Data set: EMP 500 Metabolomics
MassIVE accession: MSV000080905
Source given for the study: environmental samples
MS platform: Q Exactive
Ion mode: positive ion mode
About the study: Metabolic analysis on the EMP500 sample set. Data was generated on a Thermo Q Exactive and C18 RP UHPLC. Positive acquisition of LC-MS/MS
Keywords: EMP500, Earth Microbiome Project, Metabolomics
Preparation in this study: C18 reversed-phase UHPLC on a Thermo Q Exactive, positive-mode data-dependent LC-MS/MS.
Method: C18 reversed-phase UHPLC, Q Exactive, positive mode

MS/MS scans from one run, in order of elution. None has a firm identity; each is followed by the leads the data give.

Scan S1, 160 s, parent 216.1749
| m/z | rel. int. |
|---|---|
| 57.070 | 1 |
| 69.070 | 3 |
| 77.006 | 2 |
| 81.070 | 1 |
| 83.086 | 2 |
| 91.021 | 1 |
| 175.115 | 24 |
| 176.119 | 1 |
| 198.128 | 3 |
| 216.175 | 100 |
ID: Ion formula probably C15H22N+.

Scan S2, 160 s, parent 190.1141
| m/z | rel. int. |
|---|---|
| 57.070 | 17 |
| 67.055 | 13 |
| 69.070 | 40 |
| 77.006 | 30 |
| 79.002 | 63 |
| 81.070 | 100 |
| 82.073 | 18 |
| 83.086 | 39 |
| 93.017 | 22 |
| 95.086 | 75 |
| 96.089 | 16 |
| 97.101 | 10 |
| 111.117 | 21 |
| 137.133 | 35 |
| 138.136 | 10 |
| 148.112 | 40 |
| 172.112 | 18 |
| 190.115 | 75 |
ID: Low-mass fragments fit 111.117 C8H15+. No confident formula. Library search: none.

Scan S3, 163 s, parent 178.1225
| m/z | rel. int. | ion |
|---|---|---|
| 55.055 | 16 | C4H7+ |
| 57.070 | 30 | C4H9+ |
| 64.986 | 38 |  |
| 69.070 | 100 | C5H9+ |
| 70.074 | 17 |  |
| 71.086 | 17 | C5H11+ |
| 79.002 | 92 |  |
| 81.070 | 12 | C6H9+ |
| 83.086 | 49 | C6H11+ |
| 84.089 | 9 |  |
| 93.017 | 10 |  |
| 107.033 | 11 |  |
| 122.096 | 21 | C8H12N+ |
| 136.112 | 44 | C9H14N+ |
| 143.018 | 12 |  |
| 145.089 | 11 | C10H11N+• |
| 160.112 | 83 | C11H14N+ |
| 178.122 | 62 | C11H16NO+ precursor |
ID: Ion C11H16NO+, likely [M+H]+ of C11H15NO; structure open.

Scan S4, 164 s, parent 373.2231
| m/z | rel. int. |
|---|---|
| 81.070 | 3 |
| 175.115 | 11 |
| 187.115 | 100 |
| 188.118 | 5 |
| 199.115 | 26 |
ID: Possibly a dimer of the ion at 187.115. Formula candidates: C20H37O2S2+ 0.22. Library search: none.

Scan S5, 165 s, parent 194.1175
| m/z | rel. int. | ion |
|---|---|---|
| 56.965 | 2 |  |
| 58.066 | 17 | C3H8N+ |
| 89.060 | 2 |  |
| 107.049 | 2 | C7H7O+ |
| 135.044 | 52 | C8H7O2+ |
| 144.093 | 3 |  |
| 145.101 | 5 |  |
| 149.042 | 5 |  |
| 162.050 | 10 |  |
| 175.131 | 2 |  |
| 176.066 | 2 |  |
| 177.074 | 8 |  |
| 178.081 | 3 |  |
| 194.118 | 100 | C11H16NO2+ precursor |
ID: Ion C11H16NO2+, likely [M]+ of C11H16NO2; structure open.
Ranked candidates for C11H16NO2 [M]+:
- (4-carboxyphenyl)methyl-trimethylazanium, C[N+](C)(C)Cc1ccc(C(=O)O)cc1: 57%
- (3-carboxyphenyl)methyl-trimethylazanium, C[N+](C)(C)Cc1cccc(C(=O)O)c1: 6%
- not listed: 37%

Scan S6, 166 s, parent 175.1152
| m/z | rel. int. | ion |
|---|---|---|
| 55.055 | 7 | C4H7+ |
| 57.070 | 6 | C4H9+ |
| 58.995 | 3 | C2H3S+ |
| 62.990 | 6 | CH3OS+ |
| 67.055 | 4 | C5H7+ |
| 69.070 | 52 | C5H9+ |
| 71.086 | 3 | C5H11+ |
| 77.006 | 41 | C2H5OS+ |
| 81.070 | 7 | C6H9+ |
| 83.086 | 24 | C6H11+ |
| 87.026 | 3 | C4H7S+ |
| 91.021 | 3 | C3H7OS+ |
| 101.042 | 7 | C5H9S+ |
| 105.037 | 2 |  |
| 115.058 | 2 | C6H11S+ |
| 119.053 | 3 | C5H11OS+ |
| 175.115 | 100 | C9H19OS+ precursor |
ID: Ion C9H19OS+, likely [M+H]+ of C9H18OS; structure open.

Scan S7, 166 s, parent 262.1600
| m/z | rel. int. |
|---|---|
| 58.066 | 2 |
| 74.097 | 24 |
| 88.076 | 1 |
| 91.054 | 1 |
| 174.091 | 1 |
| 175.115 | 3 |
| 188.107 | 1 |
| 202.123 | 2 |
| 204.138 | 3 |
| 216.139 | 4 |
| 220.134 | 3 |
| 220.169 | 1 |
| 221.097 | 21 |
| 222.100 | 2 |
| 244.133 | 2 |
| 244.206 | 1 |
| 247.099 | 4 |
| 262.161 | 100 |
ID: Low-mass fragments fit 74.097 C4H12N+, 58.066 C3H8N+. No confident formula. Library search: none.

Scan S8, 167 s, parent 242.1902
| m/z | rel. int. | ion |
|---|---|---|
| 58.066 | 11 | C3H8N+ |
| 81.070 | 2 | C6H9+ |
| 84.081 | 1 | C5H10N+ |
| 95.086 | 1 | C7H11+ |
| 123.117 | 3 | C9H15+ |
| 140.143 | 1 | C9H18N+ |
| 158.097 | 3 | C11H12N+ |
| 182.096 | 1 |  |
| 186.091 | 1 |  |
| 200.107 | 12 |  |
| 201.110 | 1 |  |
| 201.131 | 3 |  |
| 242.190 | 100 | C17H24N+ precursor |
ID: Ion formula C17H24N+; adduct and structure open. A better scan would help confirm this.

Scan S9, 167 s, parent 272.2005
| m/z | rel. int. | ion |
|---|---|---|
| 58.066 | 1 | C3H8N+ |
| 72.081 | 2 | C4H10N+ |
| 74.097 | 2 | C4H12N+ |
| 84.960 | 1 |  |
| 123.117 | 1 | C9H15+ |
| 142.123 | 25 | C8H16NO+ |
| 158.154 | 2 | C9H20NO+ |
| 172.112 | 3 | C12H14N+ |
| 212.107 | 2 |  |
| 214.123 | 2 | C14H16NO+ |
| 216.138 | 1 | C14H18NO+ |
| 230.118 | 8 |  |
| 231.121 | 1 |  |
| 243.161 | 2 |  |
| 254.118 | 2 |  |
| 254.153 | 4 |  |
| 254.191 | 2 | C18H24N+ |
| 272.201 | 100 | C18H26NO+ precursor |
ID: Ion C18H26NO+, likely [M+H]+ of C18H25NO; structure open. A better scan would help confirm this.

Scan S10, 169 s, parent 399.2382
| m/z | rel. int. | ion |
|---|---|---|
| 71.086 | 5 | C5H11+ |
| 83.086 | 4 | C6H11+ |
| 89.060 | 5 |  |
| 101.060 | 4 |  |
| 189.131 | 73 | C10H21OS+ |
| 199.115 | 16 | C11H19OS+ |
| 201.131 | 76 | C11H21OS+ |
| 211.115 | 100 | C12H19OS+ |
| 212.119 | 8 |  |
| 213.131 | 11 | C12H21OS+ |
ID: Ion C20H40NaO2S2+, likely [2M+Na]+ of C10H20OS; structure open. This ion alone may not settle the call.

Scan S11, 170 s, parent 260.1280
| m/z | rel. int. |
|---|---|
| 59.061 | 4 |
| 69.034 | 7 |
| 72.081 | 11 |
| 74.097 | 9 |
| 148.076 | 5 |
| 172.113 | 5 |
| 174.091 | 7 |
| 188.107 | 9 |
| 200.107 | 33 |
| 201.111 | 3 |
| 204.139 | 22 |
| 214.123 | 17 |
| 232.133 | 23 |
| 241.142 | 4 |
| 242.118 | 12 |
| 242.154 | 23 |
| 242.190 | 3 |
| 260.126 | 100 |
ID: Mass differences fit H2O to 242.118, CO to 232.133, CH2O2 to 214.123, C2H4O2 to 200.107. Low-mass fragments fit 172.113 C12H14N+, 74.097 C4H12N+, 72.081 C4H10N+, 59.061 C2H7N2+. No confident formula. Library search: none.

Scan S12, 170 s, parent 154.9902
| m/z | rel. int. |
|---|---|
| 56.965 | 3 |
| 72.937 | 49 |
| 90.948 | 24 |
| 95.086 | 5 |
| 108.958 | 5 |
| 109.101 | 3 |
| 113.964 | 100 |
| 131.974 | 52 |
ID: Likely inorganic or metal-containing ion.

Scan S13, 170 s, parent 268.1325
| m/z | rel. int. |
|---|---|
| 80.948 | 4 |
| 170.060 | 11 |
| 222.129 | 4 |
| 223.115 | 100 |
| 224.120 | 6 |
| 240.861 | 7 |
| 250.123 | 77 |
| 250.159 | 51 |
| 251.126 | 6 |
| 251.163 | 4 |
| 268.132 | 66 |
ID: Ion formula probably C17H18NO2+. A better scan would help confirm this.

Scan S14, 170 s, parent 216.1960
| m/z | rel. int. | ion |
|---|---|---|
| 55.055 | 24 | C4H7+ |
| 57.070 | 18 | C4H9+ |
| 69.070 | 37 | C5H9+ |
| 81.070 | 35 | C6H9+ |
| 83.086 | 65 | C6H11+ |
| 95.086 | 26 | C7H11+ |
| 97.065 | 17 | C6H9O+ |
| 97.101 | 43 | C7H13+ |
| 107.086 | 33 | C8H11+ |
| 111.080 | 19 | C7H11O+ |
| 121.101 | 26 | C9H13+ |
| 146.060 | 40 |  |
| 160.076 | 33 |  |
| 163.148 | 100 | C12H19+ |
| 175.115 | 91 |  |
| 181.159 | 50 | C12H21O+ |
| 198.128 | 56 |  |
| 198.185 | 22 | C12H24NO+ |
ID: Ion C12H26NO2+, likely [M+H]+ of C12H25NO2; structure open.
Ranked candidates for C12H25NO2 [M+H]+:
- 12-hydroxydodecanamide, NC(=O)CCCCCCCCCCCO: 16%
- 12-Aminododecanoic acid, NCCCCCCCCCCCC(=O)O: 4%
- not listed: 80%

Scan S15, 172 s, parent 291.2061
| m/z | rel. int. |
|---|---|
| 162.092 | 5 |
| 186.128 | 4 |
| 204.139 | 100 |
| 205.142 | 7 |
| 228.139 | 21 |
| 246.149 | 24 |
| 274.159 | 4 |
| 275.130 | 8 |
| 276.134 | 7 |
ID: Mass differences fit C2H7N to 246.149. Formula candidates: C17H27N2O2+ 0.30. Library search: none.

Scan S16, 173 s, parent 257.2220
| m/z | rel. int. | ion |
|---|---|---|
| 81.069 | 5 |  |
| 95.084 | 9 |  |
| 121.101 | 6 | C9H13+ |
| 158.096 | 4 |  |
| 172.112 | 5 |  |
| 177.164 | 7 | C13H21+ |
| 194.190 | 20 | C13H24N+ |
| 200.107 | 12 |  |
| 201.110 | 8 |  |
| 211.115 | 4 |  |
| 213.131 | 10 |  |
| 214.123 | 18 |  |
| 215.126 | 14 |  |
| 216.139 | 7 |  |
| 222.185 | 4 | C14H24NO+ |
| 240.142 | 6 |  |
| 240.196 | 100 | C14H26NO2+ |
| 241.200 | 7 |  |
ID: Ion formula probably C14H29N2O2+.

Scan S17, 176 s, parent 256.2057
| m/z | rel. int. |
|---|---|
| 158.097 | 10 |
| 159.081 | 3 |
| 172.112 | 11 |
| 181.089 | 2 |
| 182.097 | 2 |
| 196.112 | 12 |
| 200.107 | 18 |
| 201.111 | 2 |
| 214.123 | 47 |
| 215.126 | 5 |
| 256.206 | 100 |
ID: Ion formula C18H26N+; adduct and structure open. A better scan would help confirm this.

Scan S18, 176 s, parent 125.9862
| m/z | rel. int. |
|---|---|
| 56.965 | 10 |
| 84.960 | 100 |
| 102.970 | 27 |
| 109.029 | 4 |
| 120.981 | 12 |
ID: Likely calcium adduct ion: CaC3H4NO2+.

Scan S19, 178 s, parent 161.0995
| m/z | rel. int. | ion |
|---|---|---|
| 55.055 | 4 | C4H7+ |
| 56.965 | 4 |  |
| 57.070 | 5 | C4H9+ |
| 58.995 | 2 |  |
| 62.990 | 7 | CH3OS+ |
| 67.054 | 3 | C5H7+ |
| 69.070 | 53 | C5H9+ |
| 73.011 | 3 | C3H5S+ |
| 77.006 | 33 | C2H5OS+ |
| 83.086 | 2 | C6H11+ |
| 84.960 | 3 |  |
| 85.101 | 2 | C6H13+ |
| 87.026 | 3 | C4H7S+ |
| 91.021 | 8 | C3H7OS+ |
| 101.042 | 3 | C5H9S+ |
| 109.101 | 4 | C8H13+ |
| 111.117 | 9 | C8H15+ |
| 161.100 | 100 | C8H17OS+ precursor |
ID: Ion C8H17OS+, likely [M+H]+ of C8H16OS; structure open.
Ranked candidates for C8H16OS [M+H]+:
- 1-sulfinyloctane, CCCCCCCC=S=O: 22%
- 3-butyl-1-oxido-2,3,4,5-tetrahydrothiophen-1-ium, CCCCC1CC[S+]([O-])C1: 4%
- 2,4,6-trimethylthiane 1-oxide, CC1CC(C)S(=O)C(C)C1: 4%
- not listed: 70%

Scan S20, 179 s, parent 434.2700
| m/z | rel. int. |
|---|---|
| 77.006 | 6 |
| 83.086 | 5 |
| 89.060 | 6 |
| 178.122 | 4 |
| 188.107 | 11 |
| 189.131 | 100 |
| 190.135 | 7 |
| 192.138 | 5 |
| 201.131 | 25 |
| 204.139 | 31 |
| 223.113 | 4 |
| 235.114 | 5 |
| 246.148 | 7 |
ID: Low-mass fragments fit 89.060 C4H9O2+, 83.086 C6H11+. Formula candidates: C25H40NO3S+ 0.24. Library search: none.

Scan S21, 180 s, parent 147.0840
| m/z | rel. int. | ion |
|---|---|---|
| 55.055 | 30 | C4H7+ |
| 62.990 | 17 | CH3OS+ |
| 64.928 | 3 |  |
| 69.034 | 3 | C4H5O+ |
| 69.070 | 7 | C5H9+ |
| 73.011 | 4 | C3H5S+ |
| 77.006 | 34 | C2H5OS+ |
| 85.101 | 6 | C6H13+ |
| 87.026 | 5 | C4H7S+ |
| 88.953 | 3 |  |
| 91.021 | 6 | C3H7OS+ |
| 95.086 | 8 | C7H11+ |
| 97.101 | 29 | C7H13+ |
| 122.019 | 3 |  |
| 123.965 | 19 |  |
| 124.015 | 28 |  |
| 142.026 | 4 |  |
| 147.084 | 100 | C7H15OS+ precursor |
ID: Ion C7H15OS+, likely [M+H]+ of C7H14OS; structure open.

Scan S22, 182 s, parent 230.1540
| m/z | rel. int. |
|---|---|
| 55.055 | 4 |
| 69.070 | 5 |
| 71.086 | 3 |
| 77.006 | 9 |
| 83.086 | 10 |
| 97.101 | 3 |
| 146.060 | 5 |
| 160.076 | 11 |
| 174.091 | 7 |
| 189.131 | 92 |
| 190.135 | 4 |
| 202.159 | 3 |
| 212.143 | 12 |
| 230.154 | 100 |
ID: Ion formula C15H20NO+; adduct and structure open.

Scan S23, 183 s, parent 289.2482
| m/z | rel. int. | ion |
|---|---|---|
| 59.061 | 27 | C2H7N2+ |
| 74.097 | 20 | C4H12N+ |
| 91.054 | 15 | C7H7+ |
| 95.086 | 9 | C7H11+ |
| 101.071 | 100 | C4H9N2O+ |
| 162.092 | 9 |  |
| 201.131 | 12 |  |
| 226.180 | 26 | C13H24NO2+ |
| 244.133 | 20 |  |
| 247.113 | 11 |  |
| 248.116 | 11 |  |
| 248.165 | 17 |  |
| 254.154 | 14 |  |
| 270.151 | 16 |  |
| 271.151 | 16 |  |
| 272.129 | 18 |  |
| 272.165 | 13 |  |
| 275.130 | 31 |  |
ID: Ion C15H33N2O3+, likely [M+NH4]+ of C15H29NO3; structure open. A better scan would help confirm this.
Ranked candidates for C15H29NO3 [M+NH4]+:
- CN(C)C(=O)CCCCCCCCCCCC(=O)O (in silico): 4%
- CCNC(=O)CCCCCCCCCCCC(=O)O (in silico): 4%
- N-Dodecanoyl-N-methylglycine, CCCCCCCCCCCC(=O)N(C)CC(=O)O: 3%
- Gly-C13:0, CCCCCCCCCCCCC(=O)NCC(=O)O: 3%
- not listed: 86%

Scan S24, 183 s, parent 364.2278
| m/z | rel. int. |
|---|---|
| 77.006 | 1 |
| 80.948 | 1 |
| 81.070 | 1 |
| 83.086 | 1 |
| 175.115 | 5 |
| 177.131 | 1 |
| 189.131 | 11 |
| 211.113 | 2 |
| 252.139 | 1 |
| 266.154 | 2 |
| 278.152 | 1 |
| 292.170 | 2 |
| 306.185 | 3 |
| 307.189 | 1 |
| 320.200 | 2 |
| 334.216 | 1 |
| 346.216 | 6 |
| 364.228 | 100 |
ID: Mass differences fit H2O to 346.216. Low-mass fragments fit 83.086 C6H11+, 81.070 C6H9+. No confident formula. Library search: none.

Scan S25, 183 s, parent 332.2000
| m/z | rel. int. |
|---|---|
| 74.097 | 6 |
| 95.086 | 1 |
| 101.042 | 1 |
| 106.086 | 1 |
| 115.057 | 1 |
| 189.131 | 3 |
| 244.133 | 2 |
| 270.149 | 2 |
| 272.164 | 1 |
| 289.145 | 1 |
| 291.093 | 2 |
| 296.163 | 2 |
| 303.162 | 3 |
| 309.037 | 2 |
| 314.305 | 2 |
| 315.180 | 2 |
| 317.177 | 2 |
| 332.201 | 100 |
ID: Ion formula probably C23H26NO+. A better scan would help confirm this.
